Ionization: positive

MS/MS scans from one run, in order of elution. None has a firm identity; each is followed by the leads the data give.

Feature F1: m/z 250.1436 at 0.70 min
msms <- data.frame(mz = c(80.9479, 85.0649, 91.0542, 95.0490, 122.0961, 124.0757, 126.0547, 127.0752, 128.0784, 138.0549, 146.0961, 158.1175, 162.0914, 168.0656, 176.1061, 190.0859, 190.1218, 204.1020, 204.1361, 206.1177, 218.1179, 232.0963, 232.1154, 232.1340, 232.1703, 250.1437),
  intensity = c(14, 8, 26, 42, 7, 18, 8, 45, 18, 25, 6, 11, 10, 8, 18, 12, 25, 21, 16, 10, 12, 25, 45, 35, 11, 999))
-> Fragments with one fitting formula: 168.0656 C8H10NO3+, 158.1175 C8H16NO2+, 146.0961 C10H12N+, 138.0549 C7H8NO2+, 127.0752 C7H11O2+, 126.0547 C6H8NO2+, 124.0757 C7H10NO+, 122.0961 C8H12N+, 95.0490 C6H7O+, 91.0542 C7H7+, 85.0649 C5H9O+. Possible markers: 91.0542 (benzyl or tropylium).

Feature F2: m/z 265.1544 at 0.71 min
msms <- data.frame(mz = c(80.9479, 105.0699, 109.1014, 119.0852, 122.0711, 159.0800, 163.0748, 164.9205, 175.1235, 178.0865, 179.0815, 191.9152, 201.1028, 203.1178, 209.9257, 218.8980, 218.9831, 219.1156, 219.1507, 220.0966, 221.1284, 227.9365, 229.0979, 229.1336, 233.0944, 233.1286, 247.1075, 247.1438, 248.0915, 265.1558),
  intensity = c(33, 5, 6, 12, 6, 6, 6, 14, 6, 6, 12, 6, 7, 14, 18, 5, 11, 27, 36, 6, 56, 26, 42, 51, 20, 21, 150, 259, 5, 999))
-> Unknown.

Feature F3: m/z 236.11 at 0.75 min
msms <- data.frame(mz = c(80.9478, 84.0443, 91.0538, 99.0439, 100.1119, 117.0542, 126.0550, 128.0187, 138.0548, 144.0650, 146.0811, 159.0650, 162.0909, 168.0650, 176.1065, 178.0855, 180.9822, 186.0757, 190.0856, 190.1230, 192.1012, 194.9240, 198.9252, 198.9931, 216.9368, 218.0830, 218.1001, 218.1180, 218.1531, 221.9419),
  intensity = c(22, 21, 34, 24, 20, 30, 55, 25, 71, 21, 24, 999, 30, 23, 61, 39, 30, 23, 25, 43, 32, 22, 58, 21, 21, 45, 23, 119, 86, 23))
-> Unassigned.

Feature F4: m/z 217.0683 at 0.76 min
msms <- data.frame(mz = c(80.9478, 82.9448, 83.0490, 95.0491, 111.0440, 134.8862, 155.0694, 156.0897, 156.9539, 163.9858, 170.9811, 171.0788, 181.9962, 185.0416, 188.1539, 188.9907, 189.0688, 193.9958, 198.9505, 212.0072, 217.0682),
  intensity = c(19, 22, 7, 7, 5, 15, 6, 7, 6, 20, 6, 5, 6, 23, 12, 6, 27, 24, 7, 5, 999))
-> Likely inorganic or metal-containing ion. A better scan would help confirm this.

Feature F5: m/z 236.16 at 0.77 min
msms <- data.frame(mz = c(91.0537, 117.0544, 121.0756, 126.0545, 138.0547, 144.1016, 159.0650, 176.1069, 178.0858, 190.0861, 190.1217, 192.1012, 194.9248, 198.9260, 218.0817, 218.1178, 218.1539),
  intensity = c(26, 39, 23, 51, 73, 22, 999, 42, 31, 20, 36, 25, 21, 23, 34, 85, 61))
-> Not annotated.

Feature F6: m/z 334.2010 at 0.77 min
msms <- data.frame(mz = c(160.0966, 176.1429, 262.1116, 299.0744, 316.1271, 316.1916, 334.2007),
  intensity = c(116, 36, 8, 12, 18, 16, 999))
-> Fragments with one fitting formula: 160.0966 C7H14NO3+.

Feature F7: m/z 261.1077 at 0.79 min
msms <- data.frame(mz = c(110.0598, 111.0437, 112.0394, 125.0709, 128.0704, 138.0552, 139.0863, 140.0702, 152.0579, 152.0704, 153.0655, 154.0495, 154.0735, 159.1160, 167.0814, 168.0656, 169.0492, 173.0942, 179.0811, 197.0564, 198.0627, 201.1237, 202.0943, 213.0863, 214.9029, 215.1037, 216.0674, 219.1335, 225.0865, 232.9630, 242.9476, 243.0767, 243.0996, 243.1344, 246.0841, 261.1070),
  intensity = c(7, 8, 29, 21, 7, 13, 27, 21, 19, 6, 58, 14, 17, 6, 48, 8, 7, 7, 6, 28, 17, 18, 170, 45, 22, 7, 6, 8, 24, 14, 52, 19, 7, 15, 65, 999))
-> Fragments with one fitting formula: 167.0814 C8H11N2O2+, 154.0495 C7H8NO3+, 153.0655 C7H9N2O2+, 140.0702 C7H10NO2+, 139.0863 C7H11N2O+, 138.0552 C7H8NO2+, 125.0709 C6H9N2O+, 112.0394 C5H6NO2+.

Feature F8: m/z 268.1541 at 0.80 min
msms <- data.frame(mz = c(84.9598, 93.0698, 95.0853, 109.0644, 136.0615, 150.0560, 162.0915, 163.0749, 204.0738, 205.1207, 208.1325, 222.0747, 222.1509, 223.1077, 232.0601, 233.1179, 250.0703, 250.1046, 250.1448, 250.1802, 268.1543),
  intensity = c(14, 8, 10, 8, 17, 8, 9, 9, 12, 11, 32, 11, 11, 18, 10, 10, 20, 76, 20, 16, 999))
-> Fragments with one fitting formula: 136.0615 C5H6N5+, 109.0644 C7H9O+, 95.0853 C7H11+, 93.0698 C7H9+. Possible markers: 136.0615 (protonated adenine).

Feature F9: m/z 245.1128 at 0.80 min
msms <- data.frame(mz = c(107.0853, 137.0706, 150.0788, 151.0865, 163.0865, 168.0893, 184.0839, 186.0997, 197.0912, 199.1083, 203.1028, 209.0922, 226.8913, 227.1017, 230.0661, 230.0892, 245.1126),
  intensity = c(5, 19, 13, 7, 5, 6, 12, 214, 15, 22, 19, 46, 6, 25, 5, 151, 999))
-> Fragments with one fitting formula: 137.0706 C7H9N2O+.

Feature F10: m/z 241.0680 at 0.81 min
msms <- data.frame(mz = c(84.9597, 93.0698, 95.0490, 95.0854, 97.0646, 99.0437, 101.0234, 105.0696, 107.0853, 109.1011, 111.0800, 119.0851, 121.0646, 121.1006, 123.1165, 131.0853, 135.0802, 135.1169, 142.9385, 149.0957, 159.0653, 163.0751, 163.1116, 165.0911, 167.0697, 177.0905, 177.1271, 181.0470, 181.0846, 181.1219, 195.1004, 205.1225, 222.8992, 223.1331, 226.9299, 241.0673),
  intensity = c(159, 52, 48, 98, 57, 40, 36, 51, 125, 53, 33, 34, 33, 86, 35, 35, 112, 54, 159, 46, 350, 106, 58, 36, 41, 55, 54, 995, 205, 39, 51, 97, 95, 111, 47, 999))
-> Fragments with one fitting formula: 159.0653 C7H11O4+, 97.0646 C6H9O+.

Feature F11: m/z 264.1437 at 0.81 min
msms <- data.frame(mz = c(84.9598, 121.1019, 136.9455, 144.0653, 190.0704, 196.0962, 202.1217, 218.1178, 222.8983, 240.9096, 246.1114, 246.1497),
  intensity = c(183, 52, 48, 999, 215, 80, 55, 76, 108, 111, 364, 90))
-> Likely inorganic or metal-containing ion. A better scan would help confirm this.

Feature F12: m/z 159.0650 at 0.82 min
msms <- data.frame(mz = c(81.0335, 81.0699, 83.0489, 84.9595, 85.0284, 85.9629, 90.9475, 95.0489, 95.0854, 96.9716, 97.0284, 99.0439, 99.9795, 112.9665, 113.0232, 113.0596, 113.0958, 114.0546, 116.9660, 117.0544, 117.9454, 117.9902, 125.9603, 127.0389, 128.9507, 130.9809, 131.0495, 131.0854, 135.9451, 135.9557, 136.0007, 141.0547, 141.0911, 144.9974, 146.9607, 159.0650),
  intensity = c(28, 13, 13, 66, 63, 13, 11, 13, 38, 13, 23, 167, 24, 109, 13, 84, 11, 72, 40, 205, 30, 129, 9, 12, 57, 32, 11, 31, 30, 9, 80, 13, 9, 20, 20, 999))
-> Fragments with one fitting formula: 141.0547 C7H9O3+, 127.0389 C6H7O3+, 117.0544 C5H9O3+, 114.0546 C5H8NO2+, 113.0596 C6H9O2+, 113.0232 C5H5O3+, 99.0439 C5H7O2+, 97.0284 C5H5O2+, 95.0489 C6H7O+, 85.0284 C4H5O2+, 83.0489 C5H7O+, 81.0699 C6H9+, 81.0335 C5H5O+.

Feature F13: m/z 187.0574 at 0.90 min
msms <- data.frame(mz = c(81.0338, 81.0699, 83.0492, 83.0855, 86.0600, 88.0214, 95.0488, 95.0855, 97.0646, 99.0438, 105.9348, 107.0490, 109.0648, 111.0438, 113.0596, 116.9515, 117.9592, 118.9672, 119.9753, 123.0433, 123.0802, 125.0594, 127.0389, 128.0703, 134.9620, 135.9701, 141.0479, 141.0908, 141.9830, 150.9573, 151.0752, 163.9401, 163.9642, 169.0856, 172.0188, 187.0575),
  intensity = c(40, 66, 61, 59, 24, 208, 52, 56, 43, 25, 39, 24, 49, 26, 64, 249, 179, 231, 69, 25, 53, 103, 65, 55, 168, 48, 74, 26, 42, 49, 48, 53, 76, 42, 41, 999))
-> No annotation.

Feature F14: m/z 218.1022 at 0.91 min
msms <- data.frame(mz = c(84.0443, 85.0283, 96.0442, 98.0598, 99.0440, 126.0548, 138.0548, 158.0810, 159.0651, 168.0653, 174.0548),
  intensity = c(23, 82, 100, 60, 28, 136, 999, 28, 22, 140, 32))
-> Fragments with one fitting formula: 126.0548 C6H8NO2+, 98.0598 C5H8NO+, 96.0442 C5H6NO+, 85.0283 C4H5O2+.

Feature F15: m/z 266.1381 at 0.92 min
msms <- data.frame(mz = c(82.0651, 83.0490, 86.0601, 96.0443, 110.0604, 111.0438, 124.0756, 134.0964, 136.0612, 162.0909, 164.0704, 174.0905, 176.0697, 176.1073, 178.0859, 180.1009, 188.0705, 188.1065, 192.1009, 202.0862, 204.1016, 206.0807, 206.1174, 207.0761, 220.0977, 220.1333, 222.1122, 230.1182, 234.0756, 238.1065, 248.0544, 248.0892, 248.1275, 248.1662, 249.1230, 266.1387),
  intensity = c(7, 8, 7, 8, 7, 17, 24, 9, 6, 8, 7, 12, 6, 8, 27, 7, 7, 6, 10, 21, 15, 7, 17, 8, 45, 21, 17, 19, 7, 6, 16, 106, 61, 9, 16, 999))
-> Fragments with one fitting formula: 134.0964 C9H12N+, 124.0756 C7H10NO+, 111.0438 C6H7O2+, 110.0604 C6H8NO+, 96.0443 C5H6NO+, 86.0601 C4H8NO+, 83.0490 C5H7O+, 82.0651 C5H8N+.

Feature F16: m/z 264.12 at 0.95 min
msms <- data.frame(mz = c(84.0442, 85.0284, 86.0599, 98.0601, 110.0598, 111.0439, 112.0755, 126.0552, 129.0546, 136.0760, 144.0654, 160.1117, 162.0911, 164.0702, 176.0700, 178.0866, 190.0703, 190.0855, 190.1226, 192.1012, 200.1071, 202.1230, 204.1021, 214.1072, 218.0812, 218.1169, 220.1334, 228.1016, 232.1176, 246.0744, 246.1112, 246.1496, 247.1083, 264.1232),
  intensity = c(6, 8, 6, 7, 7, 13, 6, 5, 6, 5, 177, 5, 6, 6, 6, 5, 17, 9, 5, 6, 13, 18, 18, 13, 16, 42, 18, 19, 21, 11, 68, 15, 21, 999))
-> Fragments with one fitting formula: 144.0654 C6H10NO3+, 111.0439 C6H7O2+.
